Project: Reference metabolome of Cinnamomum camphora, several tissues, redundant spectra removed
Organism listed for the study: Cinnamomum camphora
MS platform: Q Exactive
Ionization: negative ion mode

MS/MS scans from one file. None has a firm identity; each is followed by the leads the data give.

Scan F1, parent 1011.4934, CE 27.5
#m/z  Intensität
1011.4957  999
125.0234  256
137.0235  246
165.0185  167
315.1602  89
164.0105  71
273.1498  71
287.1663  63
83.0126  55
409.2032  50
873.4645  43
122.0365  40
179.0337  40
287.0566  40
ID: Small ions: 122.0365 C5H4N3O-. Formula: undetermined. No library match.

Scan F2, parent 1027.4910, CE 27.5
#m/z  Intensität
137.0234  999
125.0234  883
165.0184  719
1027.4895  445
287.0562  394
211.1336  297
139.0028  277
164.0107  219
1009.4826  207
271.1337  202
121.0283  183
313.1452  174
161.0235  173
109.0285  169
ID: Mass differences fit H2O to 1009.4826. Formula: undetermined. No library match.

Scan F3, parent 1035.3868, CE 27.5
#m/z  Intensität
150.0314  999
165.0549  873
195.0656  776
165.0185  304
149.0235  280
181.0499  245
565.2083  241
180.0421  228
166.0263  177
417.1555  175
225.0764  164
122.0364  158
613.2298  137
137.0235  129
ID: Small ions: 166.0263 C6H4N3O3-, 150.0314 C6H4N3O2-, 122.0364 C5H4N3O-. Formula: undetermined. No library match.

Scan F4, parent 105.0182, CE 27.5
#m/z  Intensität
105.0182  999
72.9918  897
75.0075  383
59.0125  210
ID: Mass differences fit CH2O to 75.0075, CH4O to 72.9918, CH2O2 to 59.0125. Formula: undetermined. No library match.

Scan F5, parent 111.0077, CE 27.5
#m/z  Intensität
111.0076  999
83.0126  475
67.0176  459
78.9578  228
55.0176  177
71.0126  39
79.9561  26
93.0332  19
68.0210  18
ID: Mass differences fit CO to 83.0126, CO2 to 67.0176. Formula: undetermined. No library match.

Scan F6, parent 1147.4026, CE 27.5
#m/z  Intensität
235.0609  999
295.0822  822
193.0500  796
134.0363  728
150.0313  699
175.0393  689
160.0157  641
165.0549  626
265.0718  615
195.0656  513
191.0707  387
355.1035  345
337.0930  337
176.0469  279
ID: Small ions: 150.0313 C6H4N3O2-. Formula: undetermined. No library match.

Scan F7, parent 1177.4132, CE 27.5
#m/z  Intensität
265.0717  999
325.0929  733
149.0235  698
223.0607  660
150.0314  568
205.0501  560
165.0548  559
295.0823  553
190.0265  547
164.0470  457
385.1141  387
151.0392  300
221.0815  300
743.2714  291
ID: Small ions: 150.0314 C6H4N3O2-. Formula: undetermined. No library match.

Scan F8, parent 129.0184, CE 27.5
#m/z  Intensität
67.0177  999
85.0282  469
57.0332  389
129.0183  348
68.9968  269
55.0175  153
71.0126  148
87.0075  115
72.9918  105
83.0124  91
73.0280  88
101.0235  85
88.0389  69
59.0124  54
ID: Mass differences fit C2H2O to 87.0075, CO2 to 85.0282, C2H4O2 to 68.9968, C2H2O3 to 55.0175. Formula: undetermined. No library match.
